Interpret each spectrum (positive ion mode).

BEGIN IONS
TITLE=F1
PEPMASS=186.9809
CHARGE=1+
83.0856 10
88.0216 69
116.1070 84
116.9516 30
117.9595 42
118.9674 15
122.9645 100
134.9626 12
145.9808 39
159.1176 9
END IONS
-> Likely inorganic or metal-containing ion. This scan alone may not settle the call. (p = 0.78). Observed at 627 s.

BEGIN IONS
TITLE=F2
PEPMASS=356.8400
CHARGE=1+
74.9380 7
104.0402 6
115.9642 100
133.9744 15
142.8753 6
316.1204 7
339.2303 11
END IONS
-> Likely inorganic or metal-containing ion. (p = 0.80). Observed at 626 s.

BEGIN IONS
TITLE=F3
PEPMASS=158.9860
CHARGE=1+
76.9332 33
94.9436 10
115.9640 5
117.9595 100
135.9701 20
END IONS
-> Likely inorganic or metal-containing ion. (p = 0.80). Observed at 616 s.

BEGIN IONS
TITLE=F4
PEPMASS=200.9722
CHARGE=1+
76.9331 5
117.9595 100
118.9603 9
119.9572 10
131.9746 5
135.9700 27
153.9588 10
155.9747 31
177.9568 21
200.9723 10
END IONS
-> Likely inorganic or metal-containing ion. (p = 0.80). Observed at 617 s.

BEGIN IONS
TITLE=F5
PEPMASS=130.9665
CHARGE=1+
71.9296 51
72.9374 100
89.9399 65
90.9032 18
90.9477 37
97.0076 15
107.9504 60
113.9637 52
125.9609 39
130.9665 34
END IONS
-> Likely inorganic or metal-containing ion. (p = 0.80). Observed at 598 s.

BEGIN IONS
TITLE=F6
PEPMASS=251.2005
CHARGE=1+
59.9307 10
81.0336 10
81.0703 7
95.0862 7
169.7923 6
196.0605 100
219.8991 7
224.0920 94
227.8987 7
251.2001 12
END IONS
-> No annotation. Observed at 623 s.

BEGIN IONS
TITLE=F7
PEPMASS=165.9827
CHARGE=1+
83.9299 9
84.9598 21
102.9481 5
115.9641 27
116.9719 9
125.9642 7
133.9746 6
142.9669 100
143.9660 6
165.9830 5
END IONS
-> Likely inorganic or metal-containing ion. (p = 0.80). Observed at 609 s.

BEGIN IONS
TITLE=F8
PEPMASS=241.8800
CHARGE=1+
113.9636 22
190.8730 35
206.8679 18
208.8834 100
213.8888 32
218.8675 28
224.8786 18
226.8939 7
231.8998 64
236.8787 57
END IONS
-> Likely inorganic or metal-containing ion. (p = 0.80). Observed at 615 s.

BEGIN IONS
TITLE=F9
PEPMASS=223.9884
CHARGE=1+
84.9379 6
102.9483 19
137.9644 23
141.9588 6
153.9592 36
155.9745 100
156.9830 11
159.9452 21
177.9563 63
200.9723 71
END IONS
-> Likely inorganic or metal-containing ion. (p = 0.80). Observed at 629 s.

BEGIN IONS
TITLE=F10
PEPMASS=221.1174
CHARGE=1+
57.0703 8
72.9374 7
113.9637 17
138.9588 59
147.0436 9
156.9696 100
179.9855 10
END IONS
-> Likely formula C13H16O3 ([M+H]+, ion C13H17O3+). Much of the strong signal is not assigned to this ion. Observed at 628 s.

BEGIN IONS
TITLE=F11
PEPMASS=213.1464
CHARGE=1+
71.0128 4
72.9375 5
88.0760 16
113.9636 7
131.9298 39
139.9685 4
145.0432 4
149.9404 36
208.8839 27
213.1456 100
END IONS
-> Likely inorganic or metal-containing ion. This scan alone may not settle the call. (p = 0.78). Observed at 615 s.

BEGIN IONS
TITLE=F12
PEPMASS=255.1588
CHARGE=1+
57.0704 11 C4H9+
100.0757 18
109.1013 20 C8H13+
139.0753 14 C8H11O2+
149.1327 12 C11H17+
151.1483 13 C11H19+
195.1380 100 C12H19O2+ loss of C2H4O2
196.1411 9
208.8835 8
231.8999 13
END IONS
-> Likely formula C14H22O4 ([M+H]+, ion C14H23O4+). (p = 0.89). Observed at 619 s.

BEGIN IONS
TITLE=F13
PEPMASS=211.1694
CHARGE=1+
57.0704 54 C4H9+
59.0496 28 C3H7O+
85.0285 33 C4H5O2+
97.0648 100 C6H9O+
119.9569 74
128.9505 53
137.0961 20 C9H13O+ loss of C4H10O
146.9617 23
155.1067 48 C9H15O2+ loss of C4H8
211.1693 59 C13H23O2+ precursor
END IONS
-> Best ion formula, uncertain: C13H23O2+. (p = 0.65). Observed at 628 s.

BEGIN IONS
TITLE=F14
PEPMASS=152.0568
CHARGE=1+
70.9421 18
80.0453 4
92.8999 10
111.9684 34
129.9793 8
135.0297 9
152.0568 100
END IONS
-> Likely inorganic or metal-containing ion. (p = 0.80). Observed at 588 s.

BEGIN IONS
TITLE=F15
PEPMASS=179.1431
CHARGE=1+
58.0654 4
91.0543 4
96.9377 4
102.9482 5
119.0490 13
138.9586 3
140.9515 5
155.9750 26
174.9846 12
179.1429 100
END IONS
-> Best ion formula, uncertain: C12H19O+. This spectrum alone may not be enough to confirm it. Observed at 596 s.

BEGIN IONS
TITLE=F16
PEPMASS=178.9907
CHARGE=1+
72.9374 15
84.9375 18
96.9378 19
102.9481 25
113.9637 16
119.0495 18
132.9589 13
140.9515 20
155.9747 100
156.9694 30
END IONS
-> Likely inorganic or metal-containing ion. (p = 0.80). Observed at 608 s.

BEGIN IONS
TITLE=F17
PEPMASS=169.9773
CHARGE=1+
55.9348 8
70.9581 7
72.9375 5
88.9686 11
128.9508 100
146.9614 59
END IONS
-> Likely inorganic or metal-containing ion. (p = 0.80). Observed at 608 s.

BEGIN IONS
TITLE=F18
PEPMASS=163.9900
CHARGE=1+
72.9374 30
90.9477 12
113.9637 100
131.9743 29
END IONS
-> Likely inorganic or metal-containing ion. (p = 0.80). Observed at 629 s.

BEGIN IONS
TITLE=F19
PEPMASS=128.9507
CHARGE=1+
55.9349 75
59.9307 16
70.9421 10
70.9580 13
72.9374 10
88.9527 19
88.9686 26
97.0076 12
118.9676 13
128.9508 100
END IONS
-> Likely inorganic or metal-containing ion. (p = 0.80). Observed at 602 s.

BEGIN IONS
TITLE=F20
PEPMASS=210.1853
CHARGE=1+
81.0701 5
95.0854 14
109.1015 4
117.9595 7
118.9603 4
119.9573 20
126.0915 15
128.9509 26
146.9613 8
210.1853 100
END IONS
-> The ion is C13H24NO+. This scan alone may not settle the call. Observed at 616 s.

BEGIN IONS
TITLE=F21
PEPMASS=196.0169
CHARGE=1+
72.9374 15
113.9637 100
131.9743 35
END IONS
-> Likely inorganic or metal-containing ion. (p = 0.80). Observed at 618 s.

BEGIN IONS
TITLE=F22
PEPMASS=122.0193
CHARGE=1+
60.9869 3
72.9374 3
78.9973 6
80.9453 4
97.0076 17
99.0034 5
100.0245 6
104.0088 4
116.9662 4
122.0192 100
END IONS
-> Precursor loses H2O to 104.0088. Observed at 594 s.

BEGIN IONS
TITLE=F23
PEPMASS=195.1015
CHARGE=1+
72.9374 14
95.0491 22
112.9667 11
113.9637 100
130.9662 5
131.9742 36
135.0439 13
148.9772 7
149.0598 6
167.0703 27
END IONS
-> Best ion formula, uncertain: C11H15O3+. Much of the strong signal is not assigned to this ion. Observed at 627 s.

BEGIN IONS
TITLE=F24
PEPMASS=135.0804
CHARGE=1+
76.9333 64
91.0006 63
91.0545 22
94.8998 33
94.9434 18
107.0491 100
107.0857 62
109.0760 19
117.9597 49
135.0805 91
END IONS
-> The ion is C9H11O+. Observed at 622 s.

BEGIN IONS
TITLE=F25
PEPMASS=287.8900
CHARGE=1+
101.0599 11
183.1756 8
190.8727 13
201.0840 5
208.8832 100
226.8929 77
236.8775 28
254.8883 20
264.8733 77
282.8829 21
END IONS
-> Likely inorganic or metal-containing ion. (p = 0.80). Observed at 610 s.

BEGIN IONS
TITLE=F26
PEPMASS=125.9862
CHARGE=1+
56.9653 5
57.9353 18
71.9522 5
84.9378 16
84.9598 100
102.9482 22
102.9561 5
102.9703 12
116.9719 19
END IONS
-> Likely inorganic or metal-containing ion. (p = 0.80). Observed at 609 s.

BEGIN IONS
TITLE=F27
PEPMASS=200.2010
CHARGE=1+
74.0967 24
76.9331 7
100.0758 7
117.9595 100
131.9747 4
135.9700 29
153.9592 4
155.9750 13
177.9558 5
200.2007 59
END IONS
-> Likely formula C12H25NO ([M+H]+, ion C12H26NO+). Much of the strong signal is not assigned to this ion. Observed at 631 s.

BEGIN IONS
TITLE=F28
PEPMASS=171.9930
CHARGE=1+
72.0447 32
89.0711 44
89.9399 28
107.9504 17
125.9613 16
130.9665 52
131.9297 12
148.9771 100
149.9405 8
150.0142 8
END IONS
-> Likely inorganic or metal-containing ion. (p = 0.80). Observed at 593 s.

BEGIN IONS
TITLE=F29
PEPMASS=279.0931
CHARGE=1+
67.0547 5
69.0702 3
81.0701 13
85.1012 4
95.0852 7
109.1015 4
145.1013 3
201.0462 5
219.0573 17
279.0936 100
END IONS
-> The ion is C18H16OP+. Observed at 619 s.

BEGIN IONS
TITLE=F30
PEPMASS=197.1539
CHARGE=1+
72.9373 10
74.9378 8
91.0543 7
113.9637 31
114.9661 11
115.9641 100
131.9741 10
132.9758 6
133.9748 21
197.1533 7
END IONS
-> Best ion formula, uncertain: C12H21O2+. Much of the strong signal is not assigned to this ion. Observed at 630 s.

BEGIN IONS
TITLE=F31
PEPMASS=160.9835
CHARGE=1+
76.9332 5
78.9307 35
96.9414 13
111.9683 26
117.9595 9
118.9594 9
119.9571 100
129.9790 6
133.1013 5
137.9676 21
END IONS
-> Likely inorganic or metal-containing ion. (p = 0.80). Observed at 620 s.

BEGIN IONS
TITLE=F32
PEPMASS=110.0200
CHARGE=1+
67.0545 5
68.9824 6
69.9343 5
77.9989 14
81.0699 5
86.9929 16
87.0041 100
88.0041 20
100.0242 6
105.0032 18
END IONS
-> Reads as magnesium adduct ion (MgC2H4N3O+). (p = 0.91). Observed at 593 s.

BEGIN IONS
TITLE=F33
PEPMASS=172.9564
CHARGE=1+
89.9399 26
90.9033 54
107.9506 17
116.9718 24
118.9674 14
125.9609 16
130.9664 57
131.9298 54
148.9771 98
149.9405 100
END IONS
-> Likely inorganic or metal-containing ion. (p = 0.80). Observed at 614 s.

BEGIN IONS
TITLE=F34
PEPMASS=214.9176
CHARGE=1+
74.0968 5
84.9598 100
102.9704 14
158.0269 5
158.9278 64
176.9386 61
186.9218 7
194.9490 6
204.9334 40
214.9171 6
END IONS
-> Likely inorganic or metal-containing ion. (p = 0.80). Observed at 592 s.

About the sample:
MS platform: Q Exactive
Run details: run type: blank
Study: ABX 3D Mouse Plates 22-28
Tags: 3DMouse
